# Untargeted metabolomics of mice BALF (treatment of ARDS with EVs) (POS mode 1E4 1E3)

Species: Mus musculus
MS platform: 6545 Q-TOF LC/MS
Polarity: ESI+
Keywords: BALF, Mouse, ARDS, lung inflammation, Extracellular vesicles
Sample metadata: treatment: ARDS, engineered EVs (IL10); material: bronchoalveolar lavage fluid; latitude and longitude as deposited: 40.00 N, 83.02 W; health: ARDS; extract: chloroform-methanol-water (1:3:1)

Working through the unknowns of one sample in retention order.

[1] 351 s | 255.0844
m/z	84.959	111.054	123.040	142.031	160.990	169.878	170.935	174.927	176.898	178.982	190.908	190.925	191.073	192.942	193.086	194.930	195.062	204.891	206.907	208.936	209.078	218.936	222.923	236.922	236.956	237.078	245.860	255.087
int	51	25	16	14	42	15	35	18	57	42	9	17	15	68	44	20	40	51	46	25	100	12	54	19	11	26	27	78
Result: Precursor loses CH2O2 to 209.078, C2H4O2 to 195.062. Formula: undetermined. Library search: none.

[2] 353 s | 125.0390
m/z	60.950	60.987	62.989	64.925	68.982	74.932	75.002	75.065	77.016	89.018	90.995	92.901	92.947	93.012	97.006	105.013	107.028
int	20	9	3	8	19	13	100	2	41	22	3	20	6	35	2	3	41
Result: Reads as aluminium adduct ion (AlC2H10O4+). Confidence 0.68.

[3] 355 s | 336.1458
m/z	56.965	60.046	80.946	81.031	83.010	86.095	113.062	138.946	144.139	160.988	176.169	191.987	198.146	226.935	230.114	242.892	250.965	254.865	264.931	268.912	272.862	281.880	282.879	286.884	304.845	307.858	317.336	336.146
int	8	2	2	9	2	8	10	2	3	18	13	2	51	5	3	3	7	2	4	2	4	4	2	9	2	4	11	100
assignment	-	-	-	C3H6NaO+	C2H4NaO2+	-	-	-	C8H18NO+	C3H6NaO4S+	-	-	C9H21NNaO2+	-	-	-	-	-	-	-	-	-	-	-	-	-	-	precursor
Result: Tentatively CCCCOCC(O)C[N+](C)(C)CC(O)CS(=O)(=O)[O-] (C12H27NO6S, [M+Na]+). This scan alone may not settle the call. Confidence 0.67.
Structure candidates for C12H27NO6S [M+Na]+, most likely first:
- CCCCOCC(O)C[N+](C)(C)CC(O)CS(=O)(=O)[O-] (0.67)
- something else (0.33)

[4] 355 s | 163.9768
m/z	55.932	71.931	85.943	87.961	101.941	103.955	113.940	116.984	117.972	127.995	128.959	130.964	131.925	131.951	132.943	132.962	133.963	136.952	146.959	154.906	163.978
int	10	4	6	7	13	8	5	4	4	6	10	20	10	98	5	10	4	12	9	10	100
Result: Reads as inorganic or metal-containing ion. This scan alone may not settle the call. Confidence 0.78.

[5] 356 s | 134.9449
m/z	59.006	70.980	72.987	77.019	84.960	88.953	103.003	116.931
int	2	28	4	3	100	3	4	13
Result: Reads as inorganic or metal-containing ion. Confidence 0.80.

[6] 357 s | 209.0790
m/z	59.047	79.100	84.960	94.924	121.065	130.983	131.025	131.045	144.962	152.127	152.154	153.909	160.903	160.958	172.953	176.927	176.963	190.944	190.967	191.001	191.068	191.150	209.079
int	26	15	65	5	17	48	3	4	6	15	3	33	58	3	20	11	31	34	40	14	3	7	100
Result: Best ion formula, uncertain: C9H14NaO4+. The call may need more than this one scan. Much of the strong signal is not assigned to this ion.

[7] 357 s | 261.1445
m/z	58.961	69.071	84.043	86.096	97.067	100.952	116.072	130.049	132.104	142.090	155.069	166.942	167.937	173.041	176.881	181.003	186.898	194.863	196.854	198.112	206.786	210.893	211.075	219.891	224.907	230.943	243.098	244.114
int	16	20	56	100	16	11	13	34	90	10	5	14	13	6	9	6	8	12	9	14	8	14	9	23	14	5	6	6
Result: Best ion formula, uncertain: C11H21N2O5+. This scan alone may not settle the call.

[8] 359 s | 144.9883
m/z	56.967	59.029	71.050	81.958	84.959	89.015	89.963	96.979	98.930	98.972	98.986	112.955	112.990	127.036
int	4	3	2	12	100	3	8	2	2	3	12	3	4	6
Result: Reads as inorganic or metal-containing ion. Confidence 0.80.

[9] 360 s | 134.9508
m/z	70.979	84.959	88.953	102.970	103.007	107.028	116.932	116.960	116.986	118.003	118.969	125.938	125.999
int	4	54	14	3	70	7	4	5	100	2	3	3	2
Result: Reads as inorganic or metal-containing ion. Confidence 0.80.

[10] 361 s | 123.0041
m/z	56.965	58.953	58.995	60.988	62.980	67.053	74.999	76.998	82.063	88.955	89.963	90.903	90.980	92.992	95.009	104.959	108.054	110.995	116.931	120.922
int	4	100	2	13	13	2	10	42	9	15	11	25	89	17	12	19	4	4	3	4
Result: Precursor loses CO to 95.009, CH2O to 92.992, CH2O2 to 76.998. Formula: undetermined. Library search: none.

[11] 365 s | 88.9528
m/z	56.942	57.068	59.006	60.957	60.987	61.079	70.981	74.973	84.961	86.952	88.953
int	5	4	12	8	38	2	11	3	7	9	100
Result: Reads as inorganic or metal-containing ion. Confidence 0.80.

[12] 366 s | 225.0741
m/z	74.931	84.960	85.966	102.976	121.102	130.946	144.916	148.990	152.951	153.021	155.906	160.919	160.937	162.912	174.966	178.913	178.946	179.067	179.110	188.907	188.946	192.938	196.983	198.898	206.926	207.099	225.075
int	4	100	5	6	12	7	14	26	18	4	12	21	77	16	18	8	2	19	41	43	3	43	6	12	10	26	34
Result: Precursor loses CH2O2 to 179.067. Formula: undetermined. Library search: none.

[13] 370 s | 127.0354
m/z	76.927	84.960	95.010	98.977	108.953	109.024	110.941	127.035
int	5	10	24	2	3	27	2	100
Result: Reads as magnesium adduct ion (MgC3H7N2O2+). This scan alone may not settle the call. Confidence 0.69.

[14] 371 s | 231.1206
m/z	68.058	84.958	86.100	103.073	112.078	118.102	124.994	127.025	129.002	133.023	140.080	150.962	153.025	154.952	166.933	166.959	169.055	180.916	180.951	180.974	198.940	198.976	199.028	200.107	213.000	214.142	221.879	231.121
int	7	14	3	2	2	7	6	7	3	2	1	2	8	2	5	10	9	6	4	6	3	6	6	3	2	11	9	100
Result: Composition C9H20NaO5+; not identified further. This ion alone may not settle the call.

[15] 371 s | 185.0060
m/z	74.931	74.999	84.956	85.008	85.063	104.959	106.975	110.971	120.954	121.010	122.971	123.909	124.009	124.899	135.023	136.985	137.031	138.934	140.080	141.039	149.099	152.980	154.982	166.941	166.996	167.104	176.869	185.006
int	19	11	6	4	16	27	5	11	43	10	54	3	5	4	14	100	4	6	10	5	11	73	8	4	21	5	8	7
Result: Reads as inorganic or metal-containing ion. Confidence 0.80.
